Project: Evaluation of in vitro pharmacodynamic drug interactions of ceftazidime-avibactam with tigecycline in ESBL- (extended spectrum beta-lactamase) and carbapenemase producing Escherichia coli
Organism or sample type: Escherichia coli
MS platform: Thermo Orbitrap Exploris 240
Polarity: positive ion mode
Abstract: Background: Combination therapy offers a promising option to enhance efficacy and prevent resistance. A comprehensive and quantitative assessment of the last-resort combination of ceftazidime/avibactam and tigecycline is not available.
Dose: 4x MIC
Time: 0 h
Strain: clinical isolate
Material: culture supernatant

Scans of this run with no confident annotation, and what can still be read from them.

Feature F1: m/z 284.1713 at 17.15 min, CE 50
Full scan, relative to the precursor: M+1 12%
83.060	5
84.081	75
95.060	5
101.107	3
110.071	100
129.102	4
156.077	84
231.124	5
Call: Likely lysylhistidine, NCCCCC(N)C(=O)NC(Cc1cnc[nH]1)C(=O)O or a close isomer (C12H21N5O3, [M+H]+). (p = 0.72).
Ranked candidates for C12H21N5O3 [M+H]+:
- 0.72 lysylhistidine, NCCCCC(N)C(=O)NC(Cc1cnc[nH]1)C(=O)O
- 0.28 none of these
Peak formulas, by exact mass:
- 231.124 = C12H15N4O+
- 156.077 = C6H10N3O2+
- 129.102 = C6H13N2O+
- 110.071 = C5H8N3+
- 95.060 = C5H7N2+
- 84.081 = C5H10N+
- 83.060 = C4H7N2+

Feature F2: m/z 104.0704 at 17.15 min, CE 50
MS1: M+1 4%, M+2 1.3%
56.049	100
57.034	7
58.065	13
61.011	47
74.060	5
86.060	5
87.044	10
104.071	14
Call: Likely formula C4H9NO2 ([M+H]+, ion C4H10NO2+). (p = 0.86).
Ranked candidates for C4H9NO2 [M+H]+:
- 0.11 (3-aminooxetan-3-yl)methanol, NC1(CO)COC1
- 0.89 none of these
Peak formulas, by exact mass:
- 104.071 = precursor
- 87.044 = C4H7O2+
- 86.060 = C4H8NO+
- 74.060 = C3H8NO+
- 58.065 = C3H8N+
- 57.034 = C3H5O+
- 56.049 = C3H6N+

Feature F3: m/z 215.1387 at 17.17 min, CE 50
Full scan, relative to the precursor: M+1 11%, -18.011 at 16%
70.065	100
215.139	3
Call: Likely H-Pro-Val-OH, CC(C)C(NC(=O)C1CCCN1)C(=O)O or a close isomer (C10H18N2O3, [M+H]+). (p = 0.78).
Ranked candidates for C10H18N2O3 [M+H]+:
- 0.78 H-Pro-Val-OH, CC(C)C(NC(=O)C1CCCN1)C(=O)O
- 0.22 none of these
Peak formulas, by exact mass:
- 215.139 = precursor
- 70.065 = C4H8N+

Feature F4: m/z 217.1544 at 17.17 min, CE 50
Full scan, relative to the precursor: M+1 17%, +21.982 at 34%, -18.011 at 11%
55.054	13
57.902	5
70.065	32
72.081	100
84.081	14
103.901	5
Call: Likely formula C10H20N2O3 ([M+H]+, ion C10H21N2O3+). (p = 0.87).
Ranked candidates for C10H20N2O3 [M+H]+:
- 0.13 Valylvaline, CC(C)C(N)C(=O)NC(C(=O)O)C(C)C
- 0.87 none of these
Peak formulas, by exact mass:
- 84.081 = C5H10N+
- 72.081 = C4H10N+
- 70.065 = C4H8N+
- 55.054 = C4H7+

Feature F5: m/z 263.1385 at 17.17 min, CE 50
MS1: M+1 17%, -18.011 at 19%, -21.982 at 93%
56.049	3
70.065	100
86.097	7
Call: Ion formula probably C14H19N2O3+. (p = 0.80).
Peak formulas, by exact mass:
- 86.097 = C5H12N+
- 70.065 = C4H8N+

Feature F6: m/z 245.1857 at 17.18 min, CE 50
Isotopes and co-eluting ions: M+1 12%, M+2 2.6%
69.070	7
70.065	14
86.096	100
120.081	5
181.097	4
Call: [M+H]+ of C12H24N2O3; a weak lead is H-Leu-Ile-OH, CCC(C)C(NC(=O)C(N)CC(C)C)C(=O)O or something close to it. (p = 0.57).
Peak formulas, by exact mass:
- 120.081 = C8H10N+
- 86.096 = C5H12N+
- 70.065 = C4H8N+
- 69.070 = C5H9+

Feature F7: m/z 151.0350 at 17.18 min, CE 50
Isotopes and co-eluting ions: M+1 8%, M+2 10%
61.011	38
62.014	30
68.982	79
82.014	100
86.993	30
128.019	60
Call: Probably not a sample metabolite as such: magnesium adduct ion, MgC5H7N2O2+. A better scan would help confirm this. (p = 0.77)

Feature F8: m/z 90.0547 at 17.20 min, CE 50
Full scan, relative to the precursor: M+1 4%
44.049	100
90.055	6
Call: [M+H]+ of C3H7NO2; best candidate, uncertain: Alanine, CC(N)C(=O)O. (p = 0.51).
Ranked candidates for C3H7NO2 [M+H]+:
- 0.51 Alanine, CC(N)C(=O)O
- 0.13 Sarcosine, CNCC(=O)O
- 0.36 none of these
Peak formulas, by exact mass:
- 90.055 = precursor
- 44.049 = C2H6N+

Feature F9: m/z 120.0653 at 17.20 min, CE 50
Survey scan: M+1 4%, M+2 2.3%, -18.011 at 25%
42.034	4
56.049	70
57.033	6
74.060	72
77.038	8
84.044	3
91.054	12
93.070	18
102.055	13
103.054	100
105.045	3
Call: Composition C4H10NO3+; not identified further. Class: Carboxylic acids and derivatives. (p = 1.00).
Peak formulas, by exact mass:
- 102.055 = C4H8NO2+
- 74.060 = C3H8NO+
- 57.033 = C3H5O+
- 56.049 = C3H6N+
- 42.034 = C2H4N+

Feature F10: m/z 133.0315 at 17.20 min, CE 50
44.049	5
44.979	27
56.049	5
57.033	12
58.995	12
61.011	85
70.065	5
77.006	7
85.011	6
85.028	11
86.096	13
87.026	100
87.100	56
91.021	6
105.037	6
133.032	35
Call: Losses from the precursor: CH2O2 to 87.026. By mass alone: 85.028 C4H5O2+, 57.033 C3H5O+, 56.049 C3H6N+. No confident formula. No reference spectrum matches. The spectrum may be mixed.

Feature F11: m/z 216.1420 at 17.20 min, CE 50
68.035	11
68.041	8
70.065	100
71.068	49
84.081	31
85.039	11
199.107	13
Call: Likely formula C10H18N2O3 ([M+H]+, ion C10H19N2O3+). The selected precursor is its M+1 isotope peak. (p = 0.93) The spectrum may be mixed.

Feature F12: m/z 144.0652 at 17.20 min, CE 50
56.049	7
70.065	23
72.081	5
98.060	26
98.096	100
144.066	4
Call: Likely formula C6H9NO3 ([M+H]+, ion C6H10NO3+). Some main peaks are unassigned, so the spectrum may be mixed. The spectrum may be mixed.

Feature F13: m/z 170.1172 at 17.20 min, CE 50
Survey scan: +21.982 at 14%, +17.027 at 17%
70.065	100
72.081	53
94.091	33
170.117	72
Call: Likely formula C9H15NO2 ([M+H]+, ion C9H16NO2+). (p = 0.84).
Peak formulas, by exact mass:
- 170.117 = precursor
- 72.081 = C4H10N+
- 70.065 = C4H8N+

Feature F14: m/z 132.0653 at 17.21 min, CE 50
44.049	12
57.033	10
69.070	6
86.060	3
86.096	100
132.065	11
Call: Composition C5H10NO3+; not identified further. Some main peaks are unassigned, so the spectrum may be mixed. The spectrum may be mixed.

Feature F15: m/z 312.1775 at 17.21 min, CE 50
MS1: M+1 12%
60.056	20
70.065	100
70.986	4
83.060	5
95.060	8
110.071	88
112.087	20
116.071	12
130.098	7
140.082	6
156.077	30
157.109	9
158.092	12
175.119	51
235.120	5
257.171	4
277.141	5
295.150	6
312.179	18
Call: [M+H]+ of C12H21N7O3; a weak lead is arginylhistidine, N=C(N)NCCCC(N)C(=O)NC(Cc1cnc[nH]1)C(=O)O or something close to it. Class: Carboxylic acids and derivatives. (p = 0.51).
Ranked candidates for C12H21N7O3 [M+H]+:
- 0.32 arginylhistidine, N=C(N)NCCCC(N)C(=O)NC(Cc1cnc[nH]1)C(=O)O
- 0.05 histidylarginine, NC(N)=NCCCC(NC(=O)C(N)Cc1cnc[nH]1)C(=O)O
- 0.63 none of these
Peak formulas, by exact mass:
- 312.179 = precursor
- 295.150 = C12H19N6O3+
- 277.141 = C12H17N6O2+
- 175.119 = C6H15N4O2+
- 158.092 = C6H12N3O2+
- 156.077 = C6H10N3O2+
- 140.082 = C6H10N3O+
- 130.098 = C5H12N3O+
- 116.071 = C5H10NO2+
- 112.087 = C5H10N3+
- 110.071 = C5H8N3+
- 95.060 = C5H7N2+
- 83.060 = C4H7N2+
- 70.065 = C4H8N+

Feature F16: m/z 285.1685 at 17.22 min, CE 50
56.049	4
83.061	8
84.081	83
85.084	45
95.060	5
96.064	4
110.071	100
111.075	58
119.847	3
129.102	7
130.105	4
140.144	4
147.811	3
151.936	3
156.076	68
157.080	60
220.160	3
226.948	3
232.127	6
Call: By mass alone: 156.076 C6H10N3O2+, 129.102 C6H13N2O+, 110.071 C5H8N3+, 84.081 C5H10N+, 83.061 C4H7N2+. Commonly read as 110.071 (histidine immonium), 84.081 (lysine or pipecolate immonium), though other structures fit. No confident formula. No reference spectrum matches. The spectrum may be mixed.

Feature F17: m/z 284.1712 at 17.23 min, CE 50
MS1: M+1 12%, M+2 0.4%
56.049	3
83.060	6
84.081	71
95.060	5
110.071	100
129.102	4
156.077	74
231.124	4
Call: Likely lysylhistidine, NCCCCC(N)C(=O)NC(Cc1cnc[nH]1)C(=O)O or a close isomer (C12H21N5O3, [M+H]+). (p = 0.72).
Ranked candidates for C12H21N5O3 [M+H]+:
- 0.72 lysylhistidine, NCCCCC(N)C(=O)NC(Cc1cnc[nH]1)C(=O)O
- 0.28 none of these
Peak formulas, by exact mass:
- 231.124 = C12H15N4O+
- 156.077 = C6H10N3O2+
- 129.102 = C6H13N2O+
- 110.071 = C5H8N3+
- 95.060 = C5H7N2+
- 84.081 = C5H10N+
- 83.060 = C4H7N2+

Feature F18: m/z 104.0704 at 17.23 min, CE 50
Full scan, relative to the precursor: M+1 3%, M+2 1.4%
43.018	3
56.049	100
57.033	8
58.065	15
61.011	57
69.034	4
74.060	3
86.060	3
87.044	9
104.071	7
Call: Likely formula C4H9NO2 ([M+H]+, ion C4H10NO2+). (p = 0.86).
Ranked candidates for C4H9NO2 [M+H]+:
- 0.11 (3-aminooxetan-3-yl)methanol, NC1(CO)COC1
- 0.89 none of these
Peak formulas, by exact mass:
- 104.071 = precursor
- 87.044 = C4H7O2+
- 58.065 = C3H8N+
- 57.033 = C3H5O+
- 56.049 = C3H6N+

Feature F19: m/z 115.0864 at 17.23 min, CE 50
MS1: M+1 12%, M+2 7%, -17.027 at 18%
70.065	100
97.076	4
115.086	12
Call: Composition C5H11N2O+; not identified further. Class: Carboxylic acids and derivatives. (p = 1.00).
Ranked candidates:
- 0.30 Ornithine, NCCCC(N)C(=O)O as [M+H-H2O]+
- 0.07 prolinamide, NC(=O)C1CCCN1 as [M+H]+
- 0.04 3-aminopiperidin-2-one, NC1CCCNC1=O as [M+H]+
- 0.59 none of these
Peak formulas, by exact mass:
- 115.086 = precursor
- 70.065 = C4H8N+

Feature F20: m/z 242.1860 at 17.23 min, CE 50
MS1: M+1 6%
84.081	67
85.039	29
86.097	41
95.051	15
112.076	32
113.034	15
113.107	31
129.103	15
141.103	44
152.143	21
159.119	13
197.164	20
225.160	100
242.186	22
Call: Likely formula C12H23N3O2 ([M+H]+, ion C12H24N3O2+). (p = 0.72).
Ranked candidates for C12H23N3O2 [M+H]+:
- 0.29 3-(4-aminobutyl)-6-(2-methylpropyl)piperazine-2,5-dione, CC(C)CC1NC(=O)C(CCCCN)NC1=O
- 0.10 3-(4-aminobutyl)-6-[(2S)-butan-2-yl]piperazine-2,5-dione, CCC(C)C1NC(=O)C(CCCCN)NC1=O (in silico)
- 0.61 none of these
Peak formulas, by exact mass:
- 242.186 = precursor
- 225.160 = C12H21N2O2+
- 197.164 = C11H21N2O+
- 152.143 = C10H18N+
- 141.103 = C7H13N2O+
- 113.107 = C6H13N2+
- 113.034 = C4H5N2O2+
- 112.076 = C6H10NO+
- 86.097 = C5H12N+
- 85.039 = C3H5N2O+
- 84.081 = C5H10N+

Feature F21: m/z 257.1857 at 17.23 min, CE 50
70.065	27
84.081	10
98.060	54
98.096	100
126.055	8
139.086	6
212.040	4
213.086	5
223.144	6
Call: Ion formula probably C13H25N2O3+. (p = 0.83) The spectrum may be mixed.
Peak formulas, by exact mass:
- 223.144 = C12H19N2O2+
- 139.086 = C7H11N2O+
- 126.055 = C6H8NO2+
- 98.096 = C6H12N+
- 98.060 = C5H8NO+
- 84.081 = C5H10N+
- 70.065 = C4H8N+

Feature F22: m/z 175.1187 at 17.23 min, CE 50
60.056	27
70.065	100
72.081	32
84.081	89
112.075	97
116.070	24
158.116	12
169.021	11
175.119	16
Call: [M+H]+ of C6H14N4O2, probably Arginine, NC(N)=NCCCC(N)C(=O)O. (p = 0.75) The spectrum may be mixed.
Ranked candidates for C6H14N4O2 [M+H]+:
- 0.75 Arginine, NC(N)=NCCCC(N)C(=O)O
- 0.25 none of these
Peak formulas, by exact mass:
- 175.119 = precursor
- 116.070 = C5H10NO2+ (*CCCC(N)C(=O)O)
- 84.081 = C5H10N+
- 72.081 = C4H10N+
- 70.065 = C4H8N+
